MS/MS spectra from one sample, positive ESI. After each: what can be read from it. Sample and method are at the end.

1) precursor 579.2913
- Small, below 15%: 97.1008 [C7H13+], 111.1166 [C8H15+], 121.9457, 123.1164 [C9H15+], 137.1324 [C10H17+], 154.8155, 165.1653, 179.1817, 198.2086, 230.7705, 265.9304, 327.0673, 442.7968, 469.3240, 497.2905
- Large, above 15% of base peak: 95.0851 [C7H11+], 109.1011 [C8H13+], 301.1405 [C16H22NaO4+]
Call: Best ion formula, uncertain: C32H44NaO8+. tR 31.1 min.

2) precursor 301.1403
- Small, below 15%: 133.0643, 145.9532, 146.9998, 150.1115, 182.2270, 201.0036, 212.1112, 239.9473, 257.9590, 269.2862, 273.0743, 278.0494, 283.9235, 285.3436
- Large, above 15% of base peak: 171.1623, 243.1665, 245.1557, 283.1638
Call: Best ion formula, uncertain: C16H22NaO4+. This scan alone may not settle the call. tR 31.6 min.

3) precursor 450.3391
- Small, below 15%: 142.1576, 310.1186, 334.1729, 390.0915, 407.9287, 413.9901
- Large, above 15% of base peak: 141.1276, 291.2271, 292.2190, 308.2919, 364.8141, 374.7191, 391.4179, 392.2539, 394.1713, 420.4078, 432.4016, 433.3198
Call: Fragments with one fitting formula: 141.1276 C9H17O+. tR 31.6 min.

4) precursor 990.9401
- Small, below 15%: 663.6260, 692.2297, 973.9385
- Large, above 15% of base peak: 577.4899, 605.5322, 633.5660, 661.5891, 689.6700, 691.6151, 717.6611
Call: Best ion formula, uncertain: C63H124NO6+. tR 31.9 min.

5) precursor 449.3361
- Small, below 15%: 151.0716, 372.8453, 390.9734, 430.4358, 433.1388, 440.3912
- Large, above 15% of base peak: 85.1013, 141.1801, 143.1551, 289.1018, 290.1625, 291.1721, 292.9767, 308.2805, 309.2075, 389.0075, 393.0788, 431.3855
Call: Best ion formula, uncertain: C26H45N2O4+. tR 31.7 min.

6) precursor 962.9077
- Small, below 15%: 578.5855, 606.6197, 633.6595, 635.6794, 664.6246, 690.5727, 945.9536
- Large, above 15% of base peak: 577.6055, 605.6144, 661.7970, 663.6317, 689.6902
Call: The ion is C61H120NO6+. tR 30.9 min.

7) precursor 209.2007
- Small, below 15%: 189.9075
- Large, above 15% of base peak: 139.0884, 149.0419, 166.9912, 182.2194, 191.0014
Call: Reads as siloxane background ion. This scan alone may not settle the call. tR 31.2 min.

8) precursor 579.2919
- Small, below 15%: 111.0824, 111.1164 [C8H15+], 121.1017 [C9H13+], 123.1167 [C9H15+], 135.1160 [C10H15+], 137.1317 [C10H17+], 137.9053, 239.2377 [C16H31O+], 244.0426, 261.0156, 343.9422, 361.9302, 379.9382, 483.1890
- Large, above 15% of base peak: 95.0851 [C7H11+], 97.1007 [C7H13+], 109.1009 [C8H13+], 301.1402 [C16H22NaO4+]
Call: Best ion formula, uncertain: C32H44NaO8+. tR 31.8 min.

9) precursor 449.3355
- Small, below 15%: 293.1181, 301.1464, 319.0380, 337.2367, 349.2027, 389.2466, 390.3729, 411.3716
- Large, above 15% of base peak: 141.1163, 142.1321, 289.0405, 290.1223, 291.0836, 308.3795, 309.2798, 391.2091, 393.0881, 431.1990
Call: Best ion formula, uncertain: C26H45N2O4+. This scan alone may not settle the call. Some main peaks are unassigned, so the spectrum may be mixed. tR 31.0 min.

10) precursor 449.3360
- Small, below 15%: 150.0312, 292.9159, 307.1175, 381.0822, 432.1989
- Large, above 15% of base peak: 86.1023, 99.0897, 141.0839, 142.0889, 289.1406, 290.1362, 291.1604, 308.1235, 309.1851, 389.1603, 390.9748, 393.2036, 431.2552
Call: Best ion formula, uncertain: C26H45N2O4+. This scan alone may not settle the call. Some main peaks are unassigned, so the spectrum may be mixed. tR 31.3 min.

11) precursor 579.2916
- Small, below 15%: 93.8882, 97.1006 [C7H13+], 111.1163 [C8H15+], 121.1001, 121.9875, 123.1167 [C9H15+], 133.0867, 137.1328 [C10H17+], 239.2361 [C16H31O+], 258.7529, 273.7690, 306.7186, 415.4077, 560.2918, 570.7150
- Large, above 15% of base peak: 95.0851 [C7H11+], 109.1010 [C8H13+], 301.1404 [C16H22NaO4+]
Call: Best ion formula, uncertain: C32H44NaO8+. tR 30.7 min.

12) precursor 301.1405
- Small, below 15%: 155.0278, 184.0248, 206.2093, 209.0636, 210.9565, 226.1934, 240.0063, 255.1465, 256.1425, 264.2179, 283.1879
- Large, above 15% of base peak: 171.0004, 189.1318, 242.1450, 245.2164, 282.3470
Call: Best ion formula, uncertain: C16H22NaO4+. This scan alone may not settle the call. tR 32.0 min.

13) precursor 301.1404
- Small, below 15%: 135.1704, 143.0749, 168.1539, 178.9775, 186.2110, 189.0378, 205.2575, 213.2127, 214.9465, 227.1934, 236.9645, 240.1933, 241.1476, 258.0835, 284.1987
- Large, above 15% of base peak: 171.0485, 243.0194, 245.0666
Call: Best ion formula, uncertain: C16H22NaO4+. This scan alone may not settle the call. tR 31.3 min.

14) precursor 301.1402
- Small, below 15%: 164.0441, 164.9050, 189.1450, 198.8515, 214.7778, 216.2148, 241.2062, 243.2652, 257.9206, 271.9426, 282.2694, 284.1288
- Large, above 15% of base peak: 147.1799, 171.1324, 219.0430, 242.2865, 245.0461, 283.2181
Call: The ion is C16H22NaO4+. This scan alone may not settle the call. tR 30.7 min.

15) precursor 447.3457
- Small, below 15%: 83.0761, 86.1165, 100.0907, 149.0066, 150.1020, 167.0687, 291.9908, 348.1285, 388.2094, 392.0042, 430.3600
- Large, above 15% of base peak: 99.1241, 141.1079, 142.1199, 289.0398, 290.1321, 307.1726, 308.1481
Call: Best ion formula, uncertain: C28H47O4+. This scan alone may not settle the call. Some main peaks are unassigned, so the spectrum may be mixed. tR 30.4 min.

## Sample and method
Source: Homo sapiens
Material: plasma
Method: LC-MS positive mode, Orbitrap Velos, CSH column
Extract: modified Folch chloroform/methanol
Dataset: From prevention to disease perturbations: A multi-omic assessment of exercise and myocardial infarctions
